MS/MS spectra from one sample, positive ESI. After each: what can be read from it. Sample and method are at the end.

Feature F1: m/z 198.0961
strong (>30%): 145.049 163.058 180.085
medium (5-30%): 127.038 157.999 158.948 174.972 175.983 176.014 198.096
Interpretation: Best ion formula, uncertain: C6H16NO6+. Retention time: 896 s.

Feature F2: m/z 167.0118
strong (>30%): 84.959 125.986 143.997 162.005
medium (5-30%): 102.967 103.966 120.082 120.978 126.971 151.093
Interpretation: Reads as inorganic or metal-containing ion. Retention time: 893 s.

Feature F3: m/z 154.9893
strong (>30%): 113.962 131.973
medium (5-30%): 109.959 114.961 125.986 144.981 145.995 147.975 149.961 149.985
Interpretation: Reads as inorganic or metal-containing ion. Retention time: 894 s.

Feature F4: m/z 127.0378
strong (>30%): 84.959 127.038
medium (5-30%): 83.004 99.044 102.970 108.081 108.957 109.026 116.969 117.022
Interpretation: Neutral losses: CO to 99.044. Retention time: 896 s.

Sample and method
Source: Homo sapiens
Mass spectrometer: maXis
This injection: a blank or control run
Study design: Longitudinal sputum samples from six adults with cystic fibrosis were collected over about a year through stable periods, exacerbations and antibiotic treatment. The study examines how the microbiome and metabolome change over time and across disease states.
Clinical group: cystic fibrosis
Material: sputum
Method: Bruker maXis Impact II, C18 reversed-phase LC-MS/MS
Extract: ethyl acetate and methanol
Data set: Longitudinal CF Sputum Samples
